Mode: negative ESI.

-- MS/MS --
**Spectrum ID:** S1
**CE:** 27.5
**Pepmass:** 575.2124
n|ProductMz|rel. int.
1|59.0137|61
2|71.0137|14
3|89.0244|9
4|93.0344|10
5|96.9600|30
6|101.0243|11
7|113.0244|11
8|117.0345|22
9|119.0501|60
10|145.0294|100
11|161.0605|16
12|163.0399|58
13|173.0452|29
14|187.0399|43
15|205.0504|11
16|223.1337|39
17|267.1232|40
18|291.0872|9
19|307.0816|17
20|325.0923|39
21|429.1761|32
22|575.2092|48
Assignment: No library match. No formula scored well. Low-mass fragments fit 119.0501 C8H7O-, 117.0345 C8H5O-, 113.0244 C5H5O3-, 101.0243 C4H5O3-, 93.0344 C6H5O-, 89.0244 C3H5O3-, 71.0137 C3H3O2-, 59.0137 C2H3O2-.

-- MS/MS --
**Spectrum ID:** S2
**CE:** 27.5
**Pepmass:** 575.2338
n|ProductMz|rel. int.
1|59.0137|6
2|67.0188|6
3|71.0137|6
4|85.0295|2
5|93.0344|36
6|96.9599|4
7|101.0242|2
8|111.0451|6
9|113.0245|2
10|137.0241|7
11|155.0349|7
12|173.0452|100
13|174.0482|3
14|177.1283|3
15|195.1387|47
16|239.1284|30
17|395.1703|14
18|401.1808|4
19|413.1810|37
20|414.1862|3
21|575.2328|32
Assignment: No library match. No formula scored well. Mass differences fit C6H10O5 to 413.1810, C6H12O6 to 395.1703. Low-mass fragments fit 111.0451 C6H7O2-, 93.0344 C6H5O-, 71.0137 C3H3O2-, 67.0188 C4H3O-, 59.0137 C2H3O2-. Often a marker: 93.0344 (phenolate); isomers are possible.

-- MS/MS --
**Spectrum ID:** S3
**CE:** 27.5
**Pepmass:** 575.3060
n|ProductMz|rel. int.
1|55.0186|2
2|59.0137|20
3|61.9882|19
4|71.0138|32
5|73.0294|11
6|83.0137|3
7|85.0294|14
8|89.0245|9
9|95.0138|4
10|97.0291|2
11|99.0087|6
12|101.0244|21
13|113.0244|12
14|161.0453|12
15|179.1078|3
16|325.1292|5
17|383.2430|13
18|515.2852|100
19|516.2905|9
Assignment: Composition C28H47O12-; not identified further.

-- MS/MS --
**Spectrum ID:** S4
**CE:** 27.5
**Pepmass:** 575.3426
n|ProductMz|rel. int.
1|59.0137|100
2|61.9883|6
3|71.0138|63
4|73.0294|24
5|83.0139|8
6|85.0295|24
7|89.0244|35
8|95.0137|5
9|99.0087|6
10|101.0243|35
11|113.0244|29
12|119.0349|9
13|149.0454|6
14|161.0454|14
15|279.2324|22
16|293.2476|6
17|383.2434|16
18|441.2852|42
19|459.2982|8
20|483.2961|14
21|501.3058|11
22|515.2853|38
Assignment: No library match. No formula scored well. Low-mass fragments fit 113.0244 C5H5O3-, 101.0243 C4H5O3-, 99.0087 C4H3O3-, 89.0244 C3H5O3-, 85.0295 C4H5O2-, 83.0139 C4H3O2-, 73.0294 C3H5O2-, 71.0138 C3H3O2-, 59.0137 C2H3O2-. Often a marker: 113.0244 (hexuronic acid or hexose fragment), 89.0244 (lactate); isomers are possible.

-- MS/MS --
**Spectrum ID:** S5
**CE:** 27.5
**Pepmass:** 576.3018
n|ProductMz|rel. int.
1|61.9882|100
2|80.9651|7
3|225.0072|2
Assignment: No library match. Formula candidates: C31H46NO7S- (100% of fragment height).

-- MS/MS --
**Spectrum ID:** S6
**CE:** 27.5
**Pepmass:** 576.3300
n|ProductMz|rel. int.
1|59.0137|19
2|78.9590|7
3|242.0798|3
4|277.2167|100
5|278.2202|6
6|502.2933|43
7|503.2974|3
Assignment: Tentative composition C28H51NO9P-.

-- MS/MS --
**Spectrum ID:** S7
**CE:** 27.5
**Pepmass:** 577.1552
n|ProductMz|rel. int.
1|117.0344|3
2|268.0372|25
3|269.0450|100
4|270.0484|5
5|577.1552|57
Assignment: Tentatively Rhoifolin, CC1OC(OC2C(Oc3cc(O)c4c(=O)cc(-c5ccc(O)cc5)oc4c3)OC(CO)C(O)C2O)C(O)C(O)C1O or a related isomer (C27H30O14, [M-H]-).

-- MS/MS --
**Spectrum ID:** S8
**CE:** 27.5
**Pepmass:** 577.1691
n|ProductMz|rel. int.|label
1|59.0137|8|C2H3O2-
2|71.0137|5|C3H3O2-
3|89.0243|5|C3H5O3-
4|99.0085|2|
5|117.0343|2|
6|119.0498|5|C8H7O-
7|123.0449|4|
8|133.0294|17|C8H5O2-
9|134.0374|6|
10|135.0451|92|C8H7O2-
11|136.0482|2|
12|145.0293|7|C9H5O2-
13|153.0553|5|C8H9O3-
14|161.0242|54|C9H5O3-
15|163.0397|7|C9H7O3-
16|179.0347|58|C9H7O4-
17|180.0379|2|
18|269.0445|3|
19|541.1919|100|
20|542.1955|9|
21|577.1733|2|precursor
Assignment: Tentative composition C25H34ClO13-.

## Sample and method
Study organism: Osmanthus fragrans
Instrument: Q Exactive
Title: Reference metabolome of Osmanthus fragrans, several tissues, redundant spectra removed
